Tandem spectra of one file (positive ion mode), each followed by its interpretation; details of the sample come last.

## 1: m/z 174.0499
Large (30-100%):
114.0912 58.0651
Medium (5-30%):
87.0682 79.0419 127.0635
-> Formula: undetermined. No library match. The spectrum may be mixed. Retention 7.0 min. CE 50.

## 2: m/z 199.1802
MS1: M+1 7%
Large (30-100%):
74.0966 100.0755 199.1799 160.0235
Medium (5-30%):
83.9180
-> Ion C11H23N2O+, likely [M+H]+ of C11H22N2O; structure open. Likely class: Organic carbonic acids and derivatives. Estimated probability 0.81. Retention 7.0 min. CE 50.
Structure candidates for C11H22N2O [M+H]+, most likely first: 3-cyclohexyl-1,1-diethylurea, CCN(CC)C(=O)NC1CCCCC1 (0.37) | none of these (0.63)
Fragment ions: m/z 199.1799 C11H23N2O+ precursor | m/z 100.0755 C5H10NO+ (C6H13N lost) | m/z 74.0966 C4H12N+

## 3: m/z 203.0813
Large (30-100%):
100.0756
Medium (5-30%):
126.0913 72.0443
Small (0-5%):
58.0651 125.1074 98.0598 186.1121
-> Ion formula probably C11H11N2O2+. This ion alone may not settle the call. The spectrum may be mixed. Retention 7.0 min. CE 50.

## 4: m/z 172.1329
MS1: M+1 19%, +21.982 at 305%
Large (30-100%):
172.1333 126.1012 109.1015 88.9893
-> Ion formula probably C9H18NO2+. Retention 7.0 min. CE 50.

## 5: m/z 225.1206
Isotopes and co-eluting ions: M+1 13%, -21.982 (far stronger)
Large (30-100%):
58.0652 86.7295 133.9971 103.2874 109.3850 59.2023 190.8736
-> Composition C9H18N2NaO3+; not identified further. This ion alone may not settle the call. Some main peaks are unassigned, so the spectrum may be mixed. Retention 7.0 min. CE 50.

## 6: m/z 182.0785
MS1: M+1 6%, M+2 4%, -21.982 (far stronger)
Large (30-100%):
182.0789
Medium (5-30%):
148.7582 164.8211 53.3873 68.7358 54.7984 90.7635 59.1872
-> Composition C7H13NNaO3+; not identified further. This ion alone may not settle the call. Some main peaks are unassigned, so the spectrum may be mixed. Retention 7.1 min. CE 50.

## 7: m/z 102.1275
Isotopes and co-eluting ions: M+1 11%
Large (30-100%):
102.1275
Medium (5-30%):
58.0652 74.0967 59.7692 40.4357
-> Ion C6H16N+, likely [M+H]+ of C6H15N; structure open. Likely class: Organonitrogen compounds. Estimated probability 0.90. Retention 7.0 min. CE 50.
Structure candidates for C6H15N [M+H]+, most likely first: Triethylamine, CCN(CC)CC (0.49) | none of these (0.51)
Fragment ions: m/z 102.1275 C6H16N+ precursor | m/z 74.0967 C4H12N+ (C2H4 lost) | m/z 58.0652 C3H8N+ (C3H8 lost)

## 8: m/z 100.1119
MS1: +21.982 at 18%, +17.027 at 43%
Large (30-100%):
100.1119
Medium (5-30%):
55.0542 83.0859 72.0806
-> Ion C6H14N+, likely [M+H]+ of C6H13N; structure open. Likely class: Organonitrogen compounds. Estimated probability 0.88. Retention 7.0 min. CE 50.
Structure candidates for C6H13N [M+H]+, most likely first: Cyclohexylamine, NC1CCCCC1 (0.12) | 2,2,3,3-tetramethylaziridine, CC1(C)NC1(C)C (0.04) | none of these (0.84)
Fragment ions: m/z 100.1119 C6H14N+ precursor | m/z 83.0859 C6H11+ (NH3 lost) | m/z 72.0806 C4H10N+ (C2H4 lost) | m/z 55.0542 C4H7+ (C2H7N lost)

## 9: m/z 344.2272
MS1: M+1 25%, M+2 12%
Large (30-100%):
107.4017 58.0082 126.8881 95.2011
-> Ion formula probably C14H34NO8+. This scan alone may not settle the call. Some main peaks are unassigned, so the spectrum may be mixed. Retention 7.0 min. CE 50.

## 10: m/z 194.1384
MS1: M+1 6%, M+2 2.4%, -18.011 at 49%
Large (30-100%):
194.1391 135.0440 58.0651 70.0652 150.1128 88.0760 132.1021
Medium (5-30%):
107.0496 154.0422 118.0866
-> Composition C8H20NO4+; not identified further. Estimated probability 0.98. Retention 7.0 min. CE 50.
Fragment ions: m/z 194.1391 C8H20NO4+ precursor | m/z 150.1128 C6H16NO3+ (C2H4O lost) | m/z 132.1021 C6H14NO2+ (C2H6O2 lost) | m/z 118.0866 C5H12NO2+ (C3H8O2 lost) | m/z 88.0760 C4H10NO+ | m/z 70.0652 C4H8N+ | m/z 58.0651 C3H8N+

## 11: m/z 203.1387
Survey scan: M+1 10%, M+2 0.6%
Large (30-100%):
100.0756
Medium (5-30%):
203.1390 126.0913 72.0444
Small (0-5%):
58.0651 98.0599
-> Tentatively N-Acetylisoputreanine, CC(=O)NCCCNCCCC(=O)O (C9H18N2O3, [M+H]+). Likely class: Carboxylic acids and derivatives. Estimated probability 0.68. Retention 7.0 min. CE 50.
Structure candidates for C9H18N2O3 [M+H]+, most likely first: N-Acetylisoputreanine, CC(=O)NCCCNCCCC(=O)O (0.68) | none of these (0.32)
Fragment ions: m/z 203.1390 C9H19N2O3+ precursor | m/z 126.0913 C7H12NO+ (C2H7NO2 lost) | m/z 100.0756 C5H10NO+ | m/z 72.0444 C3H6NO+

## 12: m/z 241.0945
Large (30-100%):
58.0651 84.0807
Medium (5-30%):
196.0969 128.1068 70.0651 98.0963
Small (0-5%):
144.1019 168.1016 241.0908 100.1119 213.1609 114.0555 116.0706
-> Tentatively N-Acetylisoputreanine, CC(=O)NCCCNCCCC(=O)O (C9H18N2O3, [M+K]+). Likely class: Carboxylic acids and derivatives. This ion alone may not settle the call. Estimated probability 0.62. The spectrum may be mixed. Retention 7.0 min. CE 50.
Fragment ions: m/z 144.1019 C7H14NO2+ (C2H4KNO lost) | m/z 128.1068 C7H14NO+ | m/z 98.0963 C6H12N+ | m/z 84.0807 C5H10N+ | m/z 70.0651 C4H8N+ | m/z 58.0651 C3H8N+

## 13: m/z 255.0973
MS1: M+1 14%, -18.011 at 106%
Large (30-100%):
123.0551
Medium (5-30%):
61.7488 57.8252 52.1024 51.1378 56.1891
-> Composition C11H15N2O5+; not identified further. This scan alone may not settle the call. Estimated probability 0.98. Retention 7.0 min. CE 50.
Fragment ions: m/z 123.0551 C6H7N2O+

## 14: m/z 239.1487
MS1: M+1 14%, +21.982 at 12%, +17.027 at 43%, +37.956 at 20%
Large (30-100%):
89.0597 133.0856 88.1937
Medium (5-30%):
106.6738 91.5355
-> Tentatively pentaethylene glycol, OCCOCCOCCOCCOCCO (C10H22O6, [M+H]+). This scan alone may not settle the call. Estimated probability 0.55. Retention 7.0 min. CE 50.
Structure candidates for C10H22O6 [M+H]+, most likely first: pentaethylene glycol, OCCOCCOCCOCCOCCO (0.55) | none of these (0.45)
Fragment ions: m/z 133.0856 C6H13O3+ | m/z 89.0597 C4H9O2+

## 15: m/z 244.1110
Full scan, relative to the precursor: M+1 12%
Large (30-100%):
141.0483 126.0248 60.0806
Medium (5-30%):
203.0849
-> [M+H]+ of C10H17N3O2S, probably S-methyl-ergothioneine, CSc1ncc(CC(C(=O)[O-])[N+](C)(C)C)[nH]1. Likely class: Carboxylic acids and derivatives. Estimated probability 0.79. Retention 7.0 min. CE 50.
Structure candidates for C10H17N3O2S [M+H]+, most likely first: S-methyl-ergothioneine, CSc1ncc(CC(C(=O)[O-])[N+](C)(C)C)[nH]1 (0.79) | none of these (0.21)
Fragment ions: m/z 203.0849 C8H15N2O2S+ (C2H3N lost) | m/z 141.0483 C6H9N2S+ | m/z 126.0248 C5H6N2S+• | m/z 60.0806 C3H10N+ protonated trimethylamine

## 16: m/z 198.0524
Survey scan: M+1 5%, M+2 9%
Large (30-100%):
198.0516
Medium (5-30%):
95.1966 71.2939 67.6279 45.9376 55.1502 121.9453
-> Composition C7H13KNO3+; not identified further. This ion alone may not settle the call. Retention 7.0 min. CE 50.

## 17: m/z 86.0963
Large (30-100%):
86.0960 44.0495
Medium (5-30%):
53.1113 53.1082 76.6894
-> Composition C5H12N+; not identified further. This scan alone may not settle the call. Retention 7.0 min. CE 50.

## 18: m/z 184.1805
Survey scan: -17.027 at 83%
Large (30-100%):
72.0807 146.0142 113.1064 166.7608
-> Ion C10H22N3+, likely [M+H]+ of C10H21N3; structure open. Estimated probability 0.80. Retention 7.0 min. CE 50.
Fragment ions: m/z 113.1064 C6H13N2+ (C4H9N lost) | m/z 72.0807 C4H10N+

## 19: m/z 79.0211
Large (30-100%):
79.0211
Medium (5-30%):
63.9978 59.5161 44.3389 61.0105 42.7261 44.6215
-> Best structure, with high confidence: Dimethyl sulfoxide, C[S+](C)[O-] (C2H6OS, [M+H]+). Estimated probability 0.90. Retention 7.1 min. CE 50.
Structure candidates for C2H6OS [M+H]+, most likely first: Dimethyl sulfoxide, C[S+](C)[O-] (0.90) | none of these (0.10)
Fragment ions: m/z 79.0211 C2H7OS+ precursor | m/z 61.0105 C2H5S+ (H2O lost)

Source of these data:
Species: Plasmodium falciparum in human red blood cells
Instrument: Thermo Orbitrap Exploris 240
Sample: health: infected; strain: PfD7-GFP; treatment: vehicle (DMSO); time: 12 h; material: red blood cells; chromatography: HILIC; Atlantis Premier BEH Z-HILIC (100 x 2.1mm, 1.7um)
Study: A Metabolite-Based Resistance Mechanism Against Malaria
